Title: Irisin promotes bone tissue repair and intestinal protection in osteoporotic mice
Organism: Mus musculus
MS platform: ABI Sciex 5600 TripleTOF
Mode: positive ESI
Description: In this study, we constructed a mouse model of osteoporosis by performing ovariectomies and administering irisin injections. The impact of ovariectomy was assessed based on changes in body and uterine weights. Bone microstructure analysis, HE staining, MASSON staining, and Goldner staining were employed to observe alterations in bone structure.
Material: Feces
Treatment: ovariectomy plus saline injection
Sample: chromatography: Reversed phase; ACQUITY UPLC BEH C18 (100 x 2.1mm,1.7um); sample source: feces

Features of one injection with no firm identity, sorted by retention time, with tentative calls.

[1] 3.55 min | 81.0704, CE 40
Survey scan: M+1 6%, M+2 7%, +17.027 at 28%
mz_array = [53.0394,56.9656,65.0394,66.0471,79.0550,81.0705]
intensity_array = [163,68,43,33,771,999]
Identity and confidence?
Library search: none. Formula: undetermined. Mass differences fit C2H4 to 53.0394. Fragments with one fitting formula: 79.0550 C6H7+, 65.0394 C5H5+, 53.0394 C4H5+.

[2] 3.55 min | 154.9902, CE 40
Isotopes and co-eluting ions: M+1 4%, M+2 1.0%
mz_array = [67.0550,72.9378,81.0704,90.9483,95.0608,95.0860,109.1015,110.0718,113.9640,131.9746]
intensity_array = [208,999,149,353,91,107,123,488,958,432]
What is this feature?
Likely iron adduct ion: FeC4H7N2O+. Confidence 0.95.

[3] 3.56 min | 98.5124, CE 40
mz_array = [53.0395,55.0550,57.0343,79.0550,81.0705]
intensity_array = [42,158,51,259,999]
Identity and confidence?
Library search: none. Formula: undetermined. The spectrum may be mixed.

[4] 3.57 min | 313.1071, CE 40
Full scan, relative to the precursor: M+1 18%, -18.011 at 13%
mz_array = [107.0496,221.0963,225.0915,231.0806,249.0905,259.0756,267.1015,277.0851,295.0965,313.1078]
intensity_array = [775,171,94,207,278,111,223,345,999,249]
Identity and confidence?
C18H17O5+; most likely C18H16O5 as [M+H]+. No structure assigned. Confidence 0.82.
Peak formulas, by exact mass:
  313.1078 C18H17O5+ precursor
  295.0965 C18H15O4+ (H2O lost)
  267.1015 C17H15O3+ (CH2O2 lost)
  259.0756 C18H11O2+ (3 H2O lost)
  231.0806 C17H11O+ (CH6O4 lost)
  225.0915 C15H13O2+ (C3H4O3 lost)
  221.0963 C16H13O+ (C2H4O4 lost)
  107.0496 C7H7O+

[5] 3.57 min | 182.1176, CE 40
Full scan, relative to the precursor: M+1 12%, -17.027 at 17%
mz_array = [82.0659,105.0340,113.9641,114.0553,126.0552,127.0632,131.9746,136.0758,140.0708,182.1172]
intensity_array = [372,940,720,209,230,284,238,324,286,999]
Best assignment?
C10H16NO2+; most likely C10H15NO2 as [M+H]+. No structure assigned. Confidence 0.82.
Peak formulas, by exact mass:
  182.1172 C10H16NO2+ precursor
  140.0708 C7H10NO2+ (C3H6 lost)
  136.0758 C8H10NO+ (C2H6O lost)
  126.0552 C6H8NO2+ (C4H8 lost)
  114.0553 C5H8NO2+ (C5H8 lost)
  105.0340 C7H5O+ (C3H11NO lost)
  82.0659 C5H8N+

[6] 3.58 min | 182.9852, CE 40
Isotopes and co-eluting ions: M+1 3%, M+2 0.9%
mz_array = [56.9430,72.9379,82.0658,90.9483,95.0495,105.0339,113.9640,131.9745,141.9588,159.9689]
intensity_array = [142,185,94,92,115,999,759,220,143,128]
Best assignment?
Likely inorganic or metal-containing ion. Confidence 0.80.

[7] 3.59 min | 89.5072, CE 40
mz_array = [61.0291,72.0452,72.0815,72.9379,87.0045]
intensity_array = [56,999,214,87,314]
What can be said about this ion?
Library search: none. Formula: undetermined. The spectrum may be mixed.

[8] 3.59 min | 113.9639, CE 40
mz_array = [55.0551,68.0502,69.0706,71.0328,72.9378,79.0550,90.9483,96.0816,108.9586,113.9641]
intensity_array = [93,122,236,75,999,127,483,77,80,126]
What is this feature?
Likely iron adduct ion: FeC2H4NO+. Confidence 0.97. The spectrum may be mixed.

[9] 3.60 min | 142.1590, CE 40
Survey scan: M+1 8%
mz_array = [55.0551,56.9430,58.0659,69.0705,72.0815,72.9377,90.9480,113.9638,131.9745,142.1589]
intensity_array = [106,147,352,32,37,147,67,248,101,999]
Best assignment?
Composition C9H20N+; not identified further.

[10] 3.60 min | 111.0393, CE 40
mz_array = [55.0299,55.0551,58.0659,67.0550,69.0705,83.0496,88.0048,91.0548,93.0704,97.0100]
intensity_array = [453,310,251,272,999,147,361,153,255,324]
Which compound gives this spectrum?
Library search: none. Formula: undetermined. The spectrum may be mixed.

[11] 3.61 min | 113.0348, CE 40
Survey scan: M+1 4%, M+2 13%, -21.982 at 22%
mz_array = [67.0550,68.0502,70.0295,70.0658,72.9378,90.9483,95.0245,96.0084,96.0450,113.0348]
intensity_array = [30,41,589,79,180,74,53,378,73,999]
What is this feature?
Tentatively Uracil, O=c1cc[nH]c(=O)[nH]1 (C4H4N2O2, [M+H]+). Confidence 0.61.
Peak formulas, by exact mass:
  113.0348 C4H5N2O2+ precursor
  96.0084 C4H2NO2+ (NH3 lost)
  95.0245 C4H3N2O+ (H2O lost)
  70.0295 C3H4NO+ (HNCO lost)
Candidates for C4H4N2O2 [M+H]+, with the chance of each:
  Uracil, O=c1cc[nH]c(=O)[nH]1 0.61
  not listed 0.39

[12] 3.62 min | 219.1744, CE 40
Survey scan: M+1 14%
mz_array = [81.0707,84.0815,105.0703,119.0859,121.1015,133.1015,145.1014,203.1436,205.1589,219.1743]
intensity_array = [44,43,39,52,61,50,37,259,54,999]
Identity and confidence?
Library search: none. Formula: undetermined. Fragments with one fitting formula: 145.1014 C11H13+, 133.1015 C10H13+, 121.1015 C9H13+, 119.0859 C9H11+, 105.0703 C8H9+, 81.0707 C6H9+.

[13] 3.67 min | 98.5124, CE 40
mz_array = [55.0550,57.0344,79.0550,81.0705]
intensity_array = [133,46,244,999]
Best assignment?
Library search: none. Formula: undetermined. The spectrum may be mixed.

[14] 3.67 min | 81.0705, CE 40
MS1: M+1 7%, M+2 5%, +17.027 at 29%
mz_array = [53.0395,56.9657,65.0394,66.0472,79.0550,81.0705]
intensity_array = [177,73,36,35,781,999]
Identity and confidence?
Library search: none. Formula: undetermined. Mass differences fit C2H4 to 53.0395. Fragments with one fitting formula: 79.0550 C6H7+.

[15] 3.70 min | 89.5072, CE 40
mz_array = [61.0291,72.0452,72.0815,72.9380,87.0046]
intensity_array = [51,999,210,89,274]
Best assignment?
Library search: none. Formula: undetermined. The spectrum may be mixed.

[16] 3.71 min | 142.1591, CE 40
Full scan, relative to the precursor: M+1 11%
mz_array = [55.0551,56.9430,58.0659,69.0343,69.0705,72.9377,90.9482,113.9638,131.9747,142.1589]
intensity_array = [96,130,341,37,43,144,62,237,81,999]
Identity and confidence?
Composition C9H20N+; not identified further.

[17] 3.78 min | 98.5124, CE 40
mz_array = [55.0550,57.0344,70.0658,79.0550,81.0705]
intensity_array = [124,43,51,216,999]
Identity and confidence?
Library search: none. Formula: undetermined. The spectrum may be mixed.

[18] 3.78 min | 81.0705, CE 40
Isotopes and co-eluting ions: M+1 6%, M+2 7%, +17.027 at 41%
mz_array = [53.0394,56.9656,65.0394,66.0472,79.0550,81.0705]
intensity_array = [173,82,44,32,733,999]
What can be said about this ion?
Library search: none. Formula: undetermined. Mass differences fit C2H4 to 53.0394. Fragments with one fitting formula: 79.0550 C6H7+, 65.0394 C5H5+, 53.0394 C4H5+.

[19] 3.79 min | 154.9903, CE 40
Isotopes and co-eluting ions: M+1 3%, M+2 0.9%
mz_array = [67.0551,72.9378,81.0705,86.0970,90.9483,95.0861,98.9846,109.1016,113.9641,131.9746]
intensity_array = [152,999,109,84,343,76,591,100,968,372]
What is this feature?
Likely inorganic or metal-containing ion. Confidence 0.80.

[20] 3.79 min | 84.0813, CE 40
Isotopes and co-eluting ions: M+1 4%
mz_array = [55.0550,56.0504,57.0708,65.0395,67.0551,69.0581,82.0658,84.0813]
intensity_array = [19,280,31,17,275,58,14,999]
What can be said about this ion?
C5H10N+; most likely C5H9N as [M+H]+. No structure assigned. Confidence 0.83.
Peak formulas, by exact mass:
  84.0813 C5H10N+ precursor
  67.0551 C5H7+ (NH3 lost)
  57.0708 C4H9+ (HCN lost)
  56.0504 C3H6N+ (C2H4 lost)
  55.0550 C4H7+ (CH3N lost)

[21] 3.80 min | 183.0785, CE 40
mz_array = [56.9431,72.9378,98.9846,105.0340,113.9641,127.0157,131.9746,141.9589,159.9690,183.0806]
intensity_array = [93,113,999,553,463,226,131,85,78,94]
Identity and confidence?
Composition C6H16O4P+; not identified further. This scan alone may not settle the call. Some main peaks are unassigned, so the spectrum may be mixed. The spectrum may be mixed.

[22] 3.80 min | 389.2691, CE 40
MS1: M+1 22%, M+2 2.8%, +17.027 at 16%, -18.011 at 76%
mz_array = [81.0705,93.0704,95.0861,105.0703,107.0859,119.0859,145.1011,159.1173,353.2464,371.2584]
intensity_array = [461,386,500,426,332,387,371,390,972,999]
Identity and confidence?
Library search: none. Formula: undetermined. Fragments with one fitting formula: 159.1173 C12H15+, 145.1011 C11H13+, 119.0859 C9H11+, 107.0859 C8H11+, 105.0703 C8H9+, 95.0861 C7H11+, 93.0704 C7H9+, 81.0705 C6H9+.

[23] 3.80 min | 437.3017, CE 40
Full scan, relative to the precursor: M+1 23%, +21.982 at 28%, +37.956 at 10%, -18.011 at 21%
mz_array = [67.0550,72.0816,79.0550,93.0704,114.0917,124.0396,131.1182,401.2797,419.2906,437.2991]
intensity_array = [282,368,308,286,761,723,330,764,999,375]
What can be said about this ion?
Ion formula probably C24H41N2O5+. Confidence 0.62.
Peak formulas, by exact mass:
  437.2991 C24H41N2O5+ precursor
  419.2906 C24H39N2O4+ (H2O lost)
  131.1182 C6H15N2O+
  124.0396 C6H6NO2+
  114.0917 C6H12NO+
  93.0704 C7H9+
  79.0550 C6H7+
  72.0816 C4H10N+
  67.0550 C5H7+

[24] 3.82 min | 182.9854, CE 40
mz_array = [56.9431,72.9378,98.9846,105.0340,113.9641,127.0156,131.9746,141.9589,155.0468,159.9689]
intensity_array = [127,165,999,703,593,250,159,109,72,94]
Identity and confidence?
Likely inorganic or metal-containing ion. Confidence 0.80. The spectrum may be mixed.

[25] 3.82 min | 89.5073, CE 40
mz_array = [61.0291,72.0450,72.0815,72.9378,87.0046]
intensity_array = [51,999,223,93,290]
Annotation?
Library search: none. Formula: undetermined.

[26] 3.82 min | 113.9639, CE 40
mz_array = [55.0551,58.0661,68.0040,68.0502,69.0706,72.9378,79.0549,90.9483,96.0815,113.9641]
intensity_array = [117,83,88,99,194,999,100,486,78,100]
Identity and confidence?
Likely iron adduct ion: FeC2H4NO+. Confidence 0.97. The spectrum may be mixed.

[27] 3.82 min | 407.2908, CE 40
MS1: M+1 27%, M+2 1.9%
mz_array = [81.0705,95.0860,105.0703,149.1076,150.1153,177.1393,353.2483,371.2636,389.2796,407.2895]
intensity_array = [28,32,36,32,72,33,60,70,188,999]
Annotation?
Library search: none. Formula: undetermined. Fragments with one fitting formula: 149.1076 C9H13N2+, 105.0703 C8H9+, 95.0860 C7H11+, 81.0705 C6H9+.

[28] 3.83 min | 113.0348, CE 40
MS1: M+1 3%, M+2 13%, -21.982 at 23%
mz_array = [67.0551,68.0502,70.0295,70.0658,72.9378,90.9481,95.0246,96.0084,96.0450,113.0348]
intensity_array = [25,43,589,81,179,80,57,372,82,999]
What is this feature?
Tentatively Uracil, O=c1cc[nH]c(=O)[nH]1 (C4H4N2O2, [M+H]+). Confidence 0.61.
Peak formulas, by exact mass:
  113.0348 C4H5N2O2+ precursor
  96.0084 C4H2NO2+ (NH3 lost)
  95.0246 C4H3N2O+ (H2O lost)
  70.0295 C3H4NO+ (HNCO lost)
Candidates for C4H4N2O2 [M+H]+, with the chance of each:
  Uracil, O=c1cc[nH]c(=O)[nH]1 0.61
  not listed 0.39

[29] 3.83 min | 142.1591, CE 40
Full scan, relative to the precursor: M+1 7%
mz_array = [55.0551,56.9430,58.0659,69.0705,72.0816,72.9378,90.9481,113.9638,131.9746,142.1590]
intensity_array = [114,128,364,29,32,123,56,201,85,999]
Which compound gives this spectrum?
Composition C9H20N+; not identified further.

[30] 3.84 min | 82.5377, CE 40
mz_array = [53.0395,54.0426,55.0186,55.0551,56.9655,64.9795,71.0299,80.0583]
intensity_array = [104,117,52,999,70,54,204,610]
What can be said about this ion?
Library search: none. Formula: undetermined. The spectrum may be mixed.

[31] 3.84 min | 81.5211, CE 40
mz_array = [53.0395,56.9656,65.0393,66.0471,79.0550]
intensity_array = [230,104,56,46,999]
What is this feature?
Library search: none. Formula: undetermined. The spectrum may be mixed.

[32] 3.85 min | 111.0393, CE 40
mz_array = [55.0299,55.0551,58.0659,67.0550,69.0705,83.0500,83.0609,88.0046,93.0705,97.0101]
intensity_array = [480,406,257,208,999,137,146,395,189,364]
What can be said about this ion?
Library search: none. Formula: undetermined. The spectrum may be mixed.

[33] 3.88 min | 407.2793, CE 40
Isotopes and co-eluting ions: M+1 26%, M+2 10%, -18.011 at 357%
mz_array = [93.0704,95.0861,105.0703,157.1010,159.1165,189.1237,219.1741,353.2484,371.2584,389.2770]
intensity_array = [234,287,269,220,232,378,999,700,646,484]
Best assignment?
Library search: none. Formula: undetermined. Mass differences fit 2 H2O to 371.2584, 3 H2O to 353.2484. Fragments with one fitting formula: 105.0703 C8H9+, 95.0861 C7H11+, 93.0704 C7H9+.

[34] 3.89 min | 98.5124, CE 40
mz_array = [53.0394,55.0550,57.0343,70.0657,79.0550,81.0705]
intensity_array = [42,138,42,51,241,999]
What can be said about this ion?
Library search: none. Formula: undetermined. The spectrum may be mixed.
